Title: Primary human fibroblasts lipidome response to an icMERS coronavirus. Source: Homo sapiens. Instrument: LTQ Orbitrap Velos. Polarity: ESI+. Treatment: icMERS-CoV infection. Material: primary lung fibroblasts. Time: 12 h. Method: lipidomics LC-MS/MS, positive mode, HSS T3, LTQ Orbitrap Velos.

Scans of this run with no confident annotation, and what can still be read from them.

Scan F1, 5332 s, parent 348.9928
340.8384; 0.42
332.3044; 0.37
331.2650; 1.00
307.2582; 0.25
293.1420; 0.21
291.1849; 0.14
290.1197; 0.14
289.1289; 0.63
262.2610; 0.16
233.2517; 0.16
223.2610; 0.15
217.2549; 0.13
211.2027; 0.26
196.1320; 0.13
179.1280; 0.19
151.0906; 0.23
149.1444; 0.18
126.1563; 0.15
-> Best ion formula, uncertain: C8H10KN2O11+. A better scan would help confirm this. Much of the strong signal is not assigned to this ion.

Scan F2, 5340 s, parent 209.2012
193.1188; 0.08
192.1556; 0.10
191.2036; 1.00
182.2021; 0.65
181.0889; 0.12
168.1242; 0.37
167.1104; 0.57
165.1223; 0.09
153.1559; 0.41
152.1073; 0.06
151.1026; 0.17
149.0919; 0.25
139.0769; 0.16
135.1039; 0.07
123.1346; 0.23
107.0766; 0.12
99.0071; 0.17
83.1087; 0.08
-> Ion formula C13H25N2+; adduct and structure open. A better scan would help confirm this. Much of the strong signal is not assigned to this ion.

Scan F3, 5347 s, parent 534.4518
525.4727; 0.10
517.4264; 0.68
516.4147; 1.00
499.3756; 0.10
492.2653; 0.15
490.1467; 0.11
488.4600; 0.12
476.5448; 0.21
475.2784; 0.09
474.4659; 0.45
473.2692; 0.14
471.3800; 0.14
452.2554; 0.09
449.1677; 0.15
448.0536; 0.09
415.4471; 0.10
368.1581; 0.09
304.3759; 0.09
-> Best ion formula, uncertain: C33H60NO4+.

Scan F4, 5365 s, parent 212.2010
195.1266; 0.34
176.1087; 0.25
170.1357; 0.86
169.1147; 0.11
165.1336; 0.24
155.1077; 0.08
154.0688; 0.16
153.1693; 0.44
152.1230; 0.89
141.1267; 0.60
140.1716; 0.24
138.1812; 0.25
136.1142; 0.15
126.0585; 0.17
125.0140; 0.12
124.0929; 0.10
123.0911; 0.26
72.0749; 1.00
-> Best ion formula, uncertain: C13H26NO+. A better scan would help confirm this. Much of the strong signal is not assigned to this ion.

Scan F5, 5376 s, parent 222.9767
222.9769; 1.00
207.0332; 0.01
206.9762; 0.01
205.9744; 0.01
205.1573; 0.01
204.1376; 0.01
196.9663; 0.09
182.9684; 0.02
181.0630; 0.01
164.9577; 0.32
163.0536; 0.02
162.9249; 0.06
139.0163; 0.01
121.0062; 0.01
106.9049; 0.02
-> Reads as inorganic or metal-containing ion. Estimated probability 0.80.

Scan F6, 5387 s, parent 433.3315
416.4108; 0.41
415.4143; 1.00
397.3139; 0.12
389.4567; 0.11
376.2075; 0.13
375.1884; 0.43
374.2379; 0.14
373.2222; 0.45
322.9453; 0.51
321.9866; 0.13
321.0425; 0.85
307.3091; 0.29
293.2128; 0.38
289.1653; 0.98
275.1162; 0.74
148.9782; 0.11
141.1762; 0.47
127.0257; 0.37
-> Ion formula C27H45O4+; adduct and structure open. A better scan would help confirm this. Much of the strong signal is not assigned to this ion.

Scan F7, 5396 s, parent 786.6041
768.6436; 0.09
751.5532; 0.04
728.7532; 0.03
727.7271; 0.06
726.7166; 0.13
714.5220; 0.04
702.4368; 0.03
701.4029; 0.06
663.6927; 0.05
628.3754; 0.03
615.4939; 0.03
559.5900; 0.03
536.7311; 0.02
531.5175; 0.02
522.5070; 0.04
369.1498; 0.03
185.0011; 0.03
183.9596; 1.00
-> Best ion formula, uncertain: C44H85NO8P+. A better scan would help confirm this. Much of the strong signal is not assigned to this ion.

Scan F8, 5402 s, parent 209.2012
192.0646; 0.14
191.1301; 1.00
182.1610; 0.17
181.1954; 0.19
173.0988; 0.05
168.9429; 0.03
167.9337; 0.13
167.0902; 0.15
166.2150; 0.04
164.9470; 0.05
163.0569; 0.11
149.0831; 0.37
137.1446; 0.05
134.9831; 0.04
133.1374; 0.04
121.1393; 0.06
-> Ion formula C13H25N2+; adduct and structure open. A better scan would help confirm this. Much of the strong signal is not assigned to this ion.

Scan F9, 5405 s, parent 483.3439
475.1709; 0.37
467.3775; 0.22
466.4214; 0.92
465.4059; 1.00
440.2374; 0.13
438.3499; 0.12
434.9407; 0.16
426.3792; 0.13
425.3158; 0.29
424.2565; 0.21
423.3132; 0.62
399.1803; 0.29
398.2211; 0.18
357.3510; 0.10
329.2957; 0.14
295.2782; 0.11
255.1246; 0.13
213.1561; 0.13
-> Best ion formula, uncertain: C29H48NaO4+. Another ion of the same compound would help confirm this.
